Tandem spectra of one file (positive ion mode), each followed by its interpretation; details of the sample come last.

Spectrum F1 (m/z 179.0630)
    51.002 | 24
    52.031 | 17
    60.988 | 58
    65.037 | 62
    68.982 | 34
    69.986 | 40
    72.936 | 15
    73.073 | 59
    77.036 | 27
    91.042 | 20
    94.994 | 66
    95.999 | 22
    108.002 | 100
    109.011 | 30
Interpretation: Likely formula C9H10N2S ([M+H]+, ion C9H11N2S+). A better scan would help confirm this. Estimated probability 0.85. Retention 1.3 min.
Peaks: 65.037 C5H5+; 94.994 C5H3S+ (C4H8N2 lost); 109.011 C6H5S+ (C3H6N2 lost)

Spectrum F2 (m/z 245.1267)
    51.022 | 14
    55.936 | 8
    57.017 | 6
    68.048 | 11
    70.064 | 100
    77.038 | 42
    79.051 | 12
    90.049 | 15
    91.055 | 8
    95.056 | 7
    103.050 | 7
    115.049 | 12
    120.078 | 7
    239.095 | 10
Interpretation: Likely formula C14H16N2O2 ([M+H]+, ion C14H17N2O2+). Estimated probability 0.82. Retention 1.3 min.
Structure candidates for C14H16N2O2 [M+H]+, most likely first: cyclo(L-Phe-D-Pro), O=C1NC(Cc2ccccc2)C(=O)N2CCCC12 13%; other 87%
Peaks: 51.022 C4H3+; 68.048 C4H6N+; 70.064 C4H8N+; 77.038 C6H5+; 91.055 C7H7+; 103.050 C3H7N2O2+; 115.049 C4H7N2O2+

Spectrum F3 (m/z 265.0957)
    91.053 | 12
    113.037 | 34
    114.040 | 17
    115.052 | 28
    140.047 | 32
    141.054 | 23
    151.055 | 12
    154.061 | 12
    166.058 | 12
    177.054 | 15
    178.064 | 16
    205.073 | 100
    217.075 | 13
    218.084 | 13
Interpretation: The ion is C16H13N2O2+. A better scan would help confirm this. Much of the strong signal is not assigned to this ion. Retention 1.3 min.

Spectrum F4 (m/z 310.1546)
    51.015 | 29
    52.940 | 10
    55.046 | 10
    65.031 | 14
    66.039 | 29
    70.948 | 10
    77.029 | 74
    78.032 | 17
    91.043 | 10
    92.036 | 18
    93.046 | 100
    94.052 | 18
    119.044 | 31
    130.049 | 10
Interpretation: Best ion formula, uncertain: C18H20N3O2+. A better scan would help confirm this. Much of the strong signal is not assigned to this ion. Retention 1.3 min.

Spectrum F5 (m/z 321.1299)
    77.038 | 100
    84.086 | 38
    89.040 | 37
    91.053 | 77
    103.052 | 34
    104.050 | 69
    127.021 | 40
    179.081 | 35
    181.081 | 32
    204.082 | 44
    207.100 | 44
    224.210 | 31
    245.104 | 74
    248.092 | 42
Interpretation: Fragments with one fitting formula: 104.050 C7H6N+. Formula: undetermined. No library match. Retention 1.3 min.

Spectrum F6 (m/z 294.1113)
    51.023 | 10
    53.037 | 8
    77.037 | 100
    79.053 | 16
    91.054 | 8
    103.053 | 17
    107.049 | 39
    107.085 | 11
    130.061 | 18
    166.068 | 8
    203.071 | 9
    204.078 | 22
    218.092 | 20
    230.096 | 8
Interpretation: Best ion formula, uncertain: C18H16NO3+. Estimated probability 0.66. Retention 1.4 min.
Peaks: 51.023 C4H3+; 53.037 C4H5+; 77.037 C6H5+; 79.053 C6H7+; 91.054 C7H7+; 103.053 C8H7+; 107.049 C7H7O+; 107.085 C8H11+; 230.096 C17H12N+ (CH2O2 + H2O lost)

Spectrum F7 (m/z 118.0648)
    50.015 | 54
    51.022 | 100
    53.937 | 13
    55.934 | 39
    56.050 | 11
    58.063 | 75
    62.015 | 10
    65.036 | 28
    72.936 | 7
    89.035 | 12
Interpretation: The ion is C8H8N+. Much of the strong signal is not assigned to this ion. Retention 1.4 min.

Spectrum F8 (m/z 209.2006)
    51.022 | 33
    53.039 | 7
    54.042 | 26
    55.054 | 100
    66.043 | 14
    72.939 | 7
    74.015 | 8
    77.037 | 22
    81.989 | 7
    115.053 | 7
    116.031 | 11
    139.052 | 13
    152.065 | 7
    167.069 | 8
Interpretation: The ion is C13H25N2+. A better scan would help confirm this. Estimated probability 0.97. Retention 1.5 min.
Peaks: 51.022 C4H3+; 53.039 C4H5+; 55.054 C4H7+; 77.037 C6H5+

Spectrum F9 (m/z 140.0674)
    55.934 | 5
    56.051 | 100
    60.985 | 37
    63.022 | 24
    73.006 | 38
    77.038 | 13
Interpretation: Likely formula C5H11NO2 ([M+Na]+, ion C5H11NNaO2+). This ion alone may not settle the call. Estimated probability 0.86. Retention 1.6 min.
Peaks: 56.051 C3H6N+ (C2H5NaO2 lost); 63.022 C5H3+ (H8NNaO2 lost)

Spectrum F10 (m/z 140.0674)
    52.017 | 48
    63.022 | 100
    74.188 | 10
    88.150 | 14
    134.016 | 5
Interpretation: Likely formula C5H11NO2 ([M+Na]+, ion C5H11NNaO2+). This ion alone may not settle the call. Estimated probability 0.79. Retention 1.6 min.
Peaks: 52.017 C3H2N+ (C2H9NaO2 lost); 63.022 C5H3+ (H8NNaO2 lost)

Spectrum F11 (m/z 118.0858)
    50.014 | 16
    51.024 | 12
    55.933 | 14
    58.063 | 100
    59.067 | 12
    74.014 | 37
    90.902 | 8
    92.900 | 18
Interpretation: Best ion formula, uncertain: C5H12NO2+. Estimated probability 0.84. Retention 1.6 min.
Peaks: 51.024 C4H3+ (CH9NO2 lost); 58.063 C3H8N+ (C2H4O2 lost)

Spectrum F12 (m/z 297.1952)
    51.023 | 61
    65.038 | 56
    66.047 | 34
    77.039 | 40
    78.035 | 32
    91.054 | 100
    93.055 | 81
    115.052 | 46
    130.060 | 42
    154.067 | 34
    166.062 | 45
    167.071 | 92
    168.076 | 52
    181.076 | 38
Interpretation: Likely formula C19H24N2O ([M+H]+, ion C19H25N2O+). A better scan would help confirm this. Estimated probability 0.72. Retention 1.7 min.
Peaks: 51.023 C4H3+; 65.038 C5H5+; 77.039 C6H5+; 78.035 C5H4N+; 91.054 C7H7+; 181.076 C12H9N2+

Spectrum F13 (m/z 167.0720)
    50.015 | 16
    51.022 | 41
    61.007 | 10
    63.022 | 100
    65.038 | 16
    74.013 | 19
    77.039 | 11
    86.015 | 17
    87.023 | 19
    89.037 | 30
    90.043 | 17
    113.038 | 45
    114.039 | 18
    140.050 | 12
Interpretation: Fragments with one fitting formula: 77.039 C6H5+. Formula: undetermined. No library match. Retention 1.7 min.

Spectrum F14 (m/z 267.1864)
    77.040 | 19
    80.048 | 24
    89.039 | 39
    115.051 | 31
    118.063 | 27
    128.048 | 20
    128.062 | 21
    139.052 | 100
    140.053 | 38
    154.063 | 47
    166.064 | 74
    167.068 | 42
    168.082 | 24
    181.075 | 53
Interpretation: The ion is C18H23N2+. A better scan would help confirm this. Much of the strong signal is not assigned to this ion. Retention 1.8 min.

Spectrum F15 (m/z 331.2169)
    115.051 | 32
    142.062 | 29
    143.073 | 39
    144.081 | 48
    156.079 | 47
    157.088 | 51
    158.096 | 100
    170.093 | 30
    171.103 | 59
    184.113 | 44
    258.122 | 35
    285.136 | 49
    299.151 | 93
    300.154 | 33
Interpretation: [M]+ of C23H27N2; best candidate, uncertain: CN1C(=CC2=[N+](C)c3ccccc3C2(C)C)C(C)(C)c2ccccc21. Estimated probability 0.58. Retention 1.8 min.
Structure candidates for C23H27N2 [M]+, most likely first: CN1C(=CC2=[N+](C)c3ccccc3C2(C)C)C(C)(C)c2ccccc21 58%; other 42%
Peaks: 144.081 C10H10N+; 156.079 C11H10N+; 158.096 C11H12N+

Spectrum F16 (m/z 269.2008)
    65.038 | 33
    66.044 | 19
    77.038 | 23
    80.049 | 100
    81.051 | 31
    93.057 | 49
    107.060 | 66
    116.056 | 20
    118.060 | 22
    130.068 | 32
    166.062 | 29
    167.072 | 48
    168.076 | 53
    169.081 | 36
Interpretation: Likely 6PPD, CC(C)CC(C)Nc1ccc(Nc2ccccc2)cc1 (C18H24N2, [M+H]+). Estimated probability 0.81. Retention 1.8 min.
Structure candidates for C18H24N2 [M+H]+, most likely first: 6PPD, CC(C)CC(C)Nc1ccc(Nc2ccccc2)cc1 81%; 4-N-hexan-2-yl-1-N-phenylbenzene-1,4-diamine, CCCCC(C)Nc1ccc(Nc2ccccc2)cc1 4%; other 15%
Peaks: 65.038 C5H5+; 77.038 C6H5+ phenyl; 80.049 C5H6N+; 107.060 C6H7N2+

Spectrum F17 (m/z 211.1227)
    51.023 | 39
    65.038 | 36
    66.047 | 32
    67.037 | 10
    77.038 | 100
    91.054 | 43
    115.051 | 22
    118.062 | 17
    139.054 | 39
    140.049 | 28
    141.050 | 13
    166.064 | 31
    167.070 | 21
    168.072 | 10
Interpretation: Likely formula C14H14N2 ([M+H]+, ion C14H15N2+). Estimated probability 0.88. Retention 1.8 min.
Structure candidates for C14H14N2 [M+H]+, most likely first: N,N-diphenylaziridin-1-amine, c1ccc(N(c2ccccc2)N2CC2)cc1 7%; 2-ethenyl-1,1-diphenylhydrazine, C=CNN(c1ccccc1)c1ccccc1 5%; other 88%
Peaks: 51.023 C4H3+; 65.038 C5H5+; 77.038 C6H5+; 91.054 C7H7+; 139.054 C11H7+ (C3H8N2 lost); 140.049 C10H6N+ (C4H9N lost); 166.064 C12H8N+ (C2H7N lost)

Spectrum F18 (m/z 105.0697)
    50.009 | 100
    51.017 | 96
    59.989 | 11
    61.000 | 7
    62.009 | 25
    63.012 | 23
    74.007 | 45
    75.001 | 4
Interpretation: The ion is C8H9+. Much of the strong signal is not assigned to this ion. Retention 1.9 min.

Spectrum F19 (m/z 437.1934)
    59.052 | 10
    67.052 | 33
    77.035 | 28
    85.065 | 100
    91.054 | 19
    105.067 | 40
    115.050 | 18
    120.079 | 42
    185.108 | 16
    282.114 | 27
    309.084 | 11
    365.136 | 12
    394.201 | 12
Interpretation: Best ion formula, uncertain: C24H30NaO6+. A better scan would help confirm this. Estimated probability 0.79. Retention 2.3 min.
Structure candidates for C24H30O6 [M+Na]+, most likely first: Eplerenone, COC(=O)C1CC2=CC(=O)CCC2(C)C23OC2CC2(C)C(CCC24CCC(=O)O4)C13 24%; other 76%
Peaks: 85.065 C5H9O+; 91.054 C7H7+

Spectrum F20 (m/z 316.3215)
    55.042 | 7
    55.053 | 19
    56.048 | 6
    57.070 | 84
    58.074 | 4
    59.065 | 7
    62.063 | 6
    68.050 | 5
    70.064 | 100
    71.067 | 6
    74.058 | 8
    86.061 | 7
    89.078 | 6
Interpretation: [M+H]+ of C19H41NO2; a weak lead is 2-[2-hydroxyethyl(pentadecyl)amino]ethanol, CCCCCCCCCCCCCCCN(CCO)CCO or something close to it. Estimated probability 0.55. Retention 2.3 min.
Structure candidates for C19H41NO2 [M+H]+, most likely first: 2-[2-hydroxyethyl(pentadecyl)amino]ethanol, CCCCCCCCCCCCCCCN(CCO)CCO 55%; other 45%
Peaks: 55.053 C4H7+; 56.048 C3H6N+; 57.070 C4H9+; 68.050 C4H6N+; 70.064 C4H8N+; 86.061 C4H8NO+

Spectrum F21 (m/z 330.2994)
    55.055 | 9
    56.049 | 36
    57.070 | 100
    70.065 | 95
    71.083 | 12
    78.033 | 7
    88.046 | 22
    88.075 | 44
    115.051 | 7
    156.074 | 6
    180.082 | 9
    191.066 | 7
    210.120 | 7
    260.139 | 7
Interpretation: Likely formula C19H39NO3 ([M+H]+, ion C19H40NO3+). Estimated probability 0.84. Retention 2.3 min.
Peaks: 55.055 C4H7+; 56.049 C3H6N+; 57.070 C4H9+; 70.065 C4H8N+; 78.033 C5H4N+; 88.075 C4H10NO+

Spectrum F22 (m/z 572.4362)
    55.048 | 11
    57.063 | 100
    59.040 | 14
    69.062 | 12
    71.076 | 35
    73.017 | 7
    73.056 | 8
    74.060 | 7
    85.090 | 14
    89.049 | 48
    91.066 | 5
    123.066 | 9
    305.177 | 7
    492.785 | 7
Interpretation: The ion is C28H62NO10+. A better scan would help confirm this. Much of the strong signal is not assigned to this ion. Retention 2.3 min.

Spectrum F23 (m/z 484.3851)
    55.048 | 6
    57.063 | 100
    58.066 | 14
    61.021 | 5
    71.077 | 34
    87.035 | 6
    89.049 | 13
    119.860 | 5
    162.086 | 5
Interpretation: Best ion formula, uncertain: C24H54NO8+. A better scan would help confirm this. Much of the strong signal is not assigned to this ion. Retention 2.3 min.

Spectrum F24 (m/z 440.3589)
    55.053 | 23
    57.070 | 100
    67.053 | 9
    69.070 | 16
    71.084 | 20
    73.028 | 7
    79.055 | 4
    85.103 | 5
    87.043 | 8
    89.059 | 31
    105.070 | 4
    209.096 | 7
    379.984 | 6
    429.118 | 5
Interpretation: Likely formula C22H46O7 ([M+NH4]+, ion C22H50NO7+). Estimated probability 0.82. Retention 2.3 min.
Structure candidates for C22H46O7 [M+NH4]+, most likely first: CCCCCCCCCCOCCOCCOCCOCCOCCOCCO 50%; other 50%
Peaks: 55.053 C4H7+; 57.070 C4H9+; 67.053 C5H7+; 69.070 C5H9+; 71.084 C5H11+; 73.028 C3H5O2+; 79.055 C6H7+; 87.043 C4H7O2+; 89.059 C4H9O2+; 105.070 C8H9+

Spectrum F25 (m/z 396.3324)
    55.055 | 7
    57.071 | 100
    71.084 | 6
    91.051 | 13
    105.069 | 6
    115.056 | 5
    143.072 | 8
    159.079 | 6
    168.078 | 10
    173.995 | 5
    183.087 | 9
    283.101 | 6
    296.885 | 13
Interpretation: Best ion formula, uncertain: C20H46NO6+. Estimated probability 0.68. Retention 2.4 min.
Structure candidates for C20H42O6 [M+NH4]+, most likely first: 2-[2-[2-[2-(2-decoxyethoxy)ethoxy]ethoxy]ethoxy]ethanol, CCCCCCCCCCOCCOCCOCCOCCOCCO 16%; CCCCC(CC)CCCOCCOCCOCCOCCOCCO 6%; CCCCCCC(C)CCOCCOCCOCCOCCOCCO 4%; other 74%
Peaks: 55.055 C4H7+; 57.071 C4H9+; 71.084 C5H11+; 105.069 C8H9+; 183.087 C6H15O6+

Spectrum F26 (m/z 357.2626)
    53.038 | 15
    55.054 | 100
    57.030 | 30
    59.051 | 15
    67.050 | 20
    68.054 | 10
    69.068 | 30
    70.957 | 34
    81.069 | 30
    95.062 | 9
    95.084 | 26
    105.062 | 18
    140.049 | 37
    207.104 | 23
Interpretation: Best ion formula, uncertain: C20H37O5+. Estimated probability 0.54. Retention 2.4 min.
Peaks: 53.038 C4H5+; 55.054 C4H7+; 69.068 C5H9+; 81.069 C6H9+; 95.084 C7H11+

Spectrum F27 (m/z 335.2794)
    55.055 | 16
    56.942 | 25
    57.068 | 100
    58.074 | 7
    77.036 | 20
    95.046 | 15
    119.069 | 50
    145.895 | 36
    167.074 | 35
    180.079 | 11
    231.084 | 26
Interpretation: The ion is C18H39O5+. A better scan would help confirm this. Much of the strong signal is not assigned to this ion. Retention 2.4 min.

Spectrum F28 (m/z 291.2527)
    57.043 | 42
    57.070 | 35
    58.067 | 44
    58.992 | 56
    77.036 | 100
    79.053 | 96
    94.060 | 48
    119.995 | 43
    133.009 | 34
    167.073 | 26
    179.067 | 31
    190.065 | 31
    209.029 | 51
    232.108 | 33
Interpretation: Best ion formula, uncertain: C16H35O4+. A better scan would help confirm this. Much of the strong signal is not assigned to this ion. Retention 2.4 min.

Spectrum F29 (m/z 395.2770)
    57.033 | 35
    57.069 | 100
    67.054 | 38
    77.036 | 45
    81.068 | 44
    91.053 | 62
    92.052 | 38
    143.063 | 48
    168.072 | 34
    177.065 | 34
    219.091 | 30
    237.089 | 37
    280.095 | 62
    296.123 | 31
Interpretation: Best ion formula, uncertain: C23H39O5+. A better scan would help confirm this. Much of the strong signal is not assigned to this ion. Retention 2.4 min.

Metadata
Organism: Antarctic bacteria
Instrument: Agilent QTOF
Study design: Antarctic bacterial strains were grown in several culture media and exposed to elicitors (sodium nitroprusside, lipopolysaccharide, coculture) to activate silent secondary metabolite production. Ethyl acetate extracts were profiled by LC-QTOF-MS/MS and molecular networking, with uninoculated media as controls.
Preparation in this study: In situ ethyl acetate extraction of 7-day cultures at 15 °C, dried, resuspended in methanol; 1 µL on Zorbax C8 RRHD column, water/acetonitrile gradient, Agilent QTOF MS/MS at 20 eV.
Medium: ES
Study: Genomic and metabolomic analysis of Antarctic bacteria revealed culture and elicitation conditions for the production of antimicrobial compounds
